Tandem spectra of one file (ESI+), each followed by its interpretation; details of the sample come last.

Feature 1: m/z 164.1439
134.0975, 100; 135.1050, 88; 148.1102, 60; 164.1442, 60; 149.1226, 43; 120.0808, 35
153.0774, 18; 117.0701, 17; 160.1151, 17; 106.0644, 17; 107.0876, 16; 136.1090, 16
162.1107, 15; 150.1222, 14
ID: Ion formula C11H18N+; adduct and structure open. A better scan would help confirm this. Elutes at 9.8 min.

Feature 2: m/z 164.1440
135.1050, 100 "C9H13N+•"; 134.0968, 76 "C9H12N+ loss of C2H6"; 149.1201, 39 "C10H15N+•"; 136.1090, 29; 164.1425, 26 "precursor"; 120.0802, 25
148.1122, 19 "C10H14N+ loss of CH4"; 121.0852, 18; 147.0920, 10; 146.1000, 10; 132.0839, 9; 106.0706, 9
119.0617, 7; 91.0552, 6 "C7H7+ loss of C4H11N"
ID: Likely formula C11H17N ([M+H]+, ion C11H18N+). A better scan would help confirm this. Elutes at 10.3 min.

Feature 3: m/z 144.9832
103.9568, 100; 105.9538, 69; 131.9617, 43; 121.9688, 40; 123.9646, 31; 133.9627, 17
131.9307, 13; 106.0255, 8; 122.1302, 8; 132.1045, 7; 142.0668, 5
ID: Likely inorganic or metal-containing ion. Elutes at 10.9 min.

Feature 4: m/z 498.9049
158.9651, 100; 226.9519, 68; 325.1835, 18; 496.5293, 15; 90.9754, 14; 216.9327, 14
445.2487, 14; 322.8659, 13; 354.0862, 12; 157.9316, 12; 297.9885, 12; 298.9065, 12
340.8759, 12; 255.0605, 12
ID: Likely inorganic or metal-containing ion. Elutes at 9.8 min.

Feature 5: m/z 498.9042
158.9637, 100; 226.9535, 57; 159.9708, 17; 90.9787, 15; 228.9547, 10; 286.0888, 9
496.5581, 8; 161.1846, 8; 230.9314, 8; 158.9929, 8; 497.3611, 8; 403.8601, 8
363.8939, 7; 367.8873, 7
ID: Likely inorganic or metal-containing ion. Elutes at 10.3 min.

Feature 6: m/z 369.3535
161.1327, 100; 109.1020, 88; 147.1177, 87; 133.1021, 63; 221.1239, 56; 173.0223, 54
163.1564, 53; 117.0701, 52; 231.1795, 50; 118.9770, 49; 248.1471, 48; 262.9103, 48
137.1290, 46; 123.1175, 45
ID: Ion formula C27H45+; adduct and structure open. A better scan would help confirm this. Much of the strong signal is not assigned to this ion. Elutes at 10.6 min.

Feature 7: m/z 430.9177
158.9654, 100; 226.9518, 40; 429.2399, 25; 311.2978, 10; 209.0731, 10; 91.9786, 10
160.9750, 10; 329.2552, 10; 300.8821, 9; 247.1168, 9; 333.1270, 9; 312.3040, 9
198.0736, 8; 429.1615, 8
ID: Likely inorganic or metal-containing ion. A better scan would help confirm this. Elutes at 9.8 min.

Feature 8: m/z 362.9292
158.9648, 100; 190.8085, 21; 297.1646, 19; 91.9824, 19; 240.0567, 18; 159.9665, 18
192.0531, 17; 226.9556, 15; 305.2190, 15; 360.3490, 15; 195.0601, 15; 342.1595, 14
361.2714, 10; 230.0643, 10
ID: Likely inorganic or metal-containing ion. A better scan would help confirm this. Elutes at 10.6 min.

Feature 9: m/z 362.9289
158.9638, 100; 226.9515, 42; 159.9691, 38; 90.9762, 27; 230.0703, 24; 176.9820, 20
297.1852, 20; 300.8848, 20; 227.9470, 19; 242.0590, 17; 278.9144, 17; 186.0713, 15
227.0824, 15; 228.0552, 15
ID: Likely salt cluster ion: C5H5O10Na6+. A better scan would help confirm this. Elutes at 10.0 min.

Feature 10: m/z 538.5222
264.2700, 100 "C18H34N+"; 200.9540, 27; 282.2835, 26; 265.2726, 15; 252.2668, 14; 129.9870, 10
158.9655, 9; 236.2361, 8; 265.9687, 8; 536.3423, 8; 213.1533, 6; 266.9685, 6
493.5613, 6; 107.0897, 6
ID: Probably Cer 34:1;O2, C34H67NO3, as [M+H]+. Elutes at 11.0 min.

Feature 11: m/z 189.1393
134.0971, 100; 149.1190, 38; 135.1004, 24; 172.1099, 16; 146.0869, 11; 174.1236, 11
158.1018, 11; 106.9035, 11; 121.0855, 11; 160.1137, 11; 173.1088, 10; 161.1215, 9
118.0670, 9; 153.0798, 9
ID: Best ion formula, uncertain: C12H17N2+. A better scan would help confirm this. Elutes at 10.4 min.

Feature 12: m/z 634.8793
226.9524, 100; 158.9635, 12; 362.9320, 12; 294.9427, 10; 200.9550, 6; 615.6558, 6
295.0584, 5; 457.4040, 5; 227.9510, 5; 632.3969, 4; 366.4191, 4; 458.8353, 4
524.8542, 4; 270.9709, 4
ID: Likely inorganic or metal-containing ion. Elutes at 10.0 min.

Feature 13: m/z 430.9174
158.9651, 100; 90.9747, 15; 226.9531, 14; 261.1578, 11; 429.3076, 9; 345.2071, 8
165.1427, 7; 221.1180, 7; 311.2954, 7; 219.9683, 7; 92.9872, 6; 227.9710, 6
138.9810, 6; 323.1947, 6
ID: Likely inorganic or metal-containing ion. Elutes at 10.8 min.

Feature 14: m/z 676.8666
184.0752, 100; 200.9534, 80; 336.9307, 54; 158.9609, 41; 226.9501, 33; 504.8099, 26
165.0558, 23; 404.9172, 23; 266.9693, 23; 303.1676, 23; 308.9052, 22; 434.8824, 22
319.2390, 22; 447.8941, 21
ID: Likely inorganic or metal-containing ion. Elutes at 9.9 min.

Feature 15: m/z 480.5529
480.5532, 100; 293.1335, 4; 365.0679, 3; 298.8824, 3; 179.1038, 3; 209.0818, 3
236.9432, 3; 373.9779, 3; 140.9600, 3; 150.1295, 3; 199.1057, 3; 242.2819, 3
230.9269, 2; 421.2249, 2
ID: Best ion formula, uncertain: C33H70N+. A better scan would help confirm this. Elutes at 10.2 min.

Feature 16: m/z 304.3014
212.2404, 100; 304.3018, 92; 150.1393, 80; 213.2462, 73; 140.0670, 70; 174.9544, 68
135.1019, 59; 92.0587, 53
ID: Best ion formula, uncertain: C21H38N+. Elutes at 10.8 min.

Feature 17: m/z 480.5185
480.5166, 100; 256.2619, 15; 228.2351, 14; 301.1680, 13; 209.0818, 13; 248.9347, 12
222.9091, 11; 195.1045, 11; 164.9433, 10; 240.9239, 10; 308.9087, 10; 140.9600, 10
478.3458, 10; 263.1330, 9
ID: Best ion formula, uncertain: C32H66NO+. A better scan would help confirm this. Elutes at 9.7 min.

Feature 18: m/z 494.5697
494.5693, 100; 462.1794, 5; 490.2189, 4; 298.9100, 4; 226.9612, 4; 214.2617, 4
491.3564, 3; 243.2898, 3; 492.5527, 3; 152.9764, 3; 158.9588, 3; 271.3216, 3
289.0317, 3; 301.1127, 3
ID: Best ion formula, uncertain: C34H72N+. Elutes at 10.7 min.

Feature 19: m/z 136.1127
121.0887, 100 "C8H11N+•"; 120.0811, 57 "C8H10N+ loss of CH4"; 136.1112, 41 "precursor"; 106.0649, 25 "C7H8N+ loss of C2H6"; 107.0629, 11; 104.0499, 9
107.0773, 9; 134.0962, 9; 118.0774, 8; 119.0661, 8; 95.0831, 8; 105.0584, 7
93.0563, 7; 118.0605, 7
ID: Ion formula C9H14N+; adduct and structure open. A better scan would help confirm this. Elutes at 9.5 min.

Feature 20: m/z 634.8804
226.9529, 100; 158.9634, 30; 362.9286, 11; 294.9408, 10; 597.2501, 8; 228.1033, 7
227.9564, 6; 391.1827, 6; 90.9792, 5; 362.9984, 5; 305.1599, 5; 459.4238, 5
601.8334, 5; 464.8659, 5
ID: Likely inorganic or metal-containing ion. Elutes at 10.6 min.

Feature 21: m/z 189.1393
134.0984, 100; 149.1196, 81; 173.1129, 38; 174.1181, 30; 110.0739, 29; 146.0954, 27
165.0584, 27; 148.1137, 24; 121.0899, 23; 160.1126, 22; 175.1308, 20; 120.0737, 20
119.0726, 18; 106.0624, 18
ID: Ion formula C12H17N2+; adduct and structure open. A better scan would help confirm this. Much of the strong signal is not assigned to this ion. Elutes at 9.8 min.

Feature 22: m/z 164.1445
134.0974, 100 "C9H12N+ loss of C2H6"; 135.1044, 62 "C9H13N+•"; 120.0812, 27 "C8H10N+ loss of C3H8"; 164.1452, 25 "precursor"; 148.1125, 21 "C10H14N+ loss of CH4"; 106.0654, 19 "C7H8N+ loss of C4H10"
149.1205, 17 "C10H15N+•"; 121.0867, 15; 147.0896, 13; 122.0576, 11; 107.0711, 11; 117.0623, 9
119.0617, 9; 118.0605, 9
ID: Likely formula C11H17N ([M+H]+, ion C11H18N+). Class: Pyridines and derivatives. A better scan would help confirm this. Elutes at 10.8 min.

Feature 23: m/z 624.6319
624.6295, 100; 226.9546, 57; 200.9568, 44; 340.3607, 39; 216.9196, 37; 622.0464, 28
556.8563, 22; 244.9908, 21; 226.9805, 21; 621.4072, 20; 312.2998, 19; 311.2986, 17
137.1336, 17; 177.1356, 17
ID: Best ion formula, uncertain: C40H82NO3+. A better scan would help confirm this. Much of the strong signal is not assigned to this ion. Elutes at 10.0 min.

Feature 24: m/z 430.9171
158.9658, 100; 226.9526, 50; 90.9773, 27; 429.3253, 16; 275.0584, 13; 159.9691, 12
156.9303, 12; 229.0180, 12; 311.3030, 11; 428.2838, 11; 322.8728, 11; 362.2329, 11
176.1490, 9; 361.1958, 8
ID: Likely inorganic or metal-containing ion. Elutes at 10.3 min.

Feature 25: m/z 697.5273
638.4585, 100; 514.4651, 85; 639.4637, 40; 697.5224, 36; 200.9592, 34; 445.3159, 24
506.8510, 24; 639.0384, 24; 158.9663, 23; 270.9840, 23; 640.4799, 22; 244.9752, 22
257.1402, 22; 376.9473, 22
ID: Best ion formula, uncertain: C37H75N2NaO6P+. A better scan would help confirm this. Elutes at 9.7 min.

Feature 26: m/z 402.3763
150.0919, 100 "C9H12NO+"; 402.3766, 37 "precursor"; 151.0948, 20; 129.9892, 16; 132.0785, 15; 105.0675, 14
106.0808, 10; 385.2810, 10; 120.0911, 9; 123.0844, 9; 103.0526, 9; 119.0856, 8 "C9H11+"
383.1433, 8; 247.0542, 8
ID: Best ion formula, uncertain: C27H48NO+. Elutes at 10.0 min.

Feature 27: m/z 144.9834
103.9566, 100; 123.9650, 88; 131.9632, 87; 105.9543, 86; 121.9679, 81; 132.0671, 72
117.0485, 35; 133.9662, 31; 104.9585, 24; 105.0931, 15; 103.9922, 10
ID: Likely inorganic or metal-containing ion. Elutes at 10.3 min.

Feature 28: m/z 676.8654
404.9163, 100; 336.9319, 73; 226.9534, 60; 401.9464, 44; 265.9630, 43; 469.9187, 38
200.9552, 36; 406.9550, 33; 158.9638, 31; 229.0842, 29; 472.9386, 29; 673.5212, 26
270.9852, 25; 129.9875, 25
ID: Likely inorganic or metal-containing ion. Elutes at 11.0 min.

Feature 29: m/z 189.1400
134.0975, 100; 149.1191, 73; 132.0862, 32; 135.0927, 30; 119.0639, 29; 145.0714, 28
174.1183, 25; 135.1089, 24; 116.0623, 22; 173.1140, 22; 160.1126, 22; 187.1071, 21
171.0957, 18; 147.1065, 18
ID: Best ion formula, uncertain: C12H17N2+. Elutes at 10.9 min.

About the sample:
Organism or sample type: Homo sapiens
MS platform: maXis
Preparation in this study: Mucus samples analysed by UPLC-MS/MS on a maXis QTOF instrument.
Sample: material: lung mucus (sputum)
Data set: CF sinusitis samples
Tags: cystic fibrosis, sinusitis, sputum
